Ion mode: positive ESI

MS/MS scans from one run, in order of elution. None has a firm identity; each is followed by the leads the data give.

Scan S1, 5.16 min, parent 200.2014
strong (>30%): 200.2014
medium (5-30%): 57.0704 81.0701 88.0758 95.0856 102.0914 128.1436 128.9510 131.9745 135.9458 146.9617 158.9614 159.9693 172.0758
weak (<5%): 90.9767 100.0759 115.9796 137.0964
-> Tentative composition C12H26NO+.

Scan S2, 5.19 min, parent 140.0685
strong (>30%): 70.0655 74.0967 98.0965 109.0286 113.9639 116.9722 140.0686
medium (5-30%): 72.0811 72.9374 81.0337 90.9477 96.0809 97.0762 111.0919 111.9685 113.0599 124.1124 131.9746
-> Fragments with one fitting formula: 72.0811 C4H10N+, 70.0655 C4H8N+.

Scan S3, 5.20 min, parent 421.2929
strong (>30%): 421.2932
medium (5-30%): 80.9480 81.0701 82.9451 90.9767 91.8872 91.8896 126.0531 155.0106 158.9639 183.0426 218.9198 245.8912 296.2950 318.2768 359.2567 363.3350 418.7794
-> Tentative composition C23H42NaO5+. This ion alone may not settle the call.

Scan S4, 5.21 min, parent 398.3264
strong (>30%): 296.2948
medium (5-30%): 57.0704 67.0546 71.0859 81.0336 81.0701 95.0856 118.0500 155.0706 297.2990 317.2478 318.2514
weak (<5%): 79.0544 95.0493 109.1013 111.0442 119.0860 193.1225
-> Tentative composition C23H44NO4+.
Peaks:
m/z 317.2478 C21H33O2+
m/z 296.2948 C19H38NO+
m/z 193.1225 C12H17O2+
m/z 155.0706 C8H11O3+
m/z 119.0860 C9H11+
m/z 118.0500 C4H8NO3+
m/z 111.0442 C6H7O2+
m/z 109.1013 C8H13+
m/z 95.0856 C7H11+
m/z 81.0701 C6H9+
m/z 81.0336 C5H5O+
m/z 71.0859 C5H11+
m/z 67.0546 C5H7+
m/z 57.0704 C4H9+

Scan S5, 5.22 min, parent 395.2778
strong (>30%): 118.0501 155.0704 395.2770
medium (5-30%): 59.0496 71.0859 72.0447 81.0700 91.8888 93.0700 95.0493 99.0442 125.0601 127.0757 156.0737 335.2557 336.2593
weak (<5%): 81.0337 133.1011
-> Tentative composition C21H40NaO5+.

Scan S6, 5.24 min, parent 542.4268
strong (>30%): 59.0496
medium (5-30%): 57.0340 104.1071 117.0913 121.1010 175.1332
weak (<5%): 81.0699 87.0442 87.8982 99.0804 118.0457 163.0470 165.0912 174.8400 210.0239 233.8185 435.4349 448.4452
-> Ion C27H60NO9+, likely [M+NH4]+ of C27H56O9; structure open. This scan alone may not settle the call.
Peaks:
m/z 175.1332 C9H19O3+
m/z 165.0912 C10H13O2+
m/z 121.1010 C9H13+
m/z 117.0913 C6H13O2+
m/z 99.0804 C6H11O+
m/z 81.0699 C6H9+
m/z 59.0496 C3H7O+
m/z 57.0340 C3H5O+
Structure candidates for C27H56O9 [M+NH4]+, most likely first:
CCCOC(C)COC(C)COC(C)COC(C)COC(C)COC(C)COC(C)COC(C)CO (0.19)
CC(O)COC(C)COC(C)COC(C)COC(C)COC(C)COC(C)COC(C)COC(C)C (in silico) (0.14)
not listed (0.67)

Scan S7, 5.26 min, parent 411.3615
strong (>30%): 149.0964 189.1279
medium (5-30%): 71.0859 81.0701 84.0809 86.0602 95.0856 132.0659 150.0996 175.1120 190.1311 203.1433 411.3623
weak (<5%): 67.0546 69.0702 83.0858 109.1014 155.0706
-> Ion C29H47O+, likely [M+H]+ of C29H46O; structure open. Likely class: Prenol lipids. This scan alone may not settle the call.
Peaks:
m/z 411.3623 precursor
m/z 203.1433 C14H19O+
m/z 189.1279 C13H17O+
m/z 175.1120 C12H15O+
m/z 149.0964 C10H13O+
m/z 109.1014 C8H13+
m/z 95.0856 C7H11+
m/z 83.0858 C6H11+
m/z 81.0701 C6H9+
m/z 71.0859 C5H11+
m/z 69.0702 C5H9+
m/z 67.0546 C5H7+
Structure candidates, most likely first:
CC(C)=CCCC(C)CCCC(C)=CCCC1(C)CCc2cc(C)c(C)c(C)c2O1 as [M+H]+ (0.08)
CC(C)=CCCC(C)CCCC(C)CCCC1(C)CCc2c(C)c(O)c(C)c(C)c2O1 as [M+H-H2O]+ (0.05)
not listed (0.87)

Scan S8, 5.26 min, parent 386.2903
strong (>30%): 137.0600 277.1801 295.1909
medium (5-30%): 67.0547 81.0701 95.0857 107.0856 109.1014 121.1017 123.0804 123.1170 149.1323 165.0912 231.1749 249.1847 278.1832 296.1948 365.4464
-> Tentative composition C21H40NO5+. Some main peaks are unassigned, so the spectrum may be mixed.
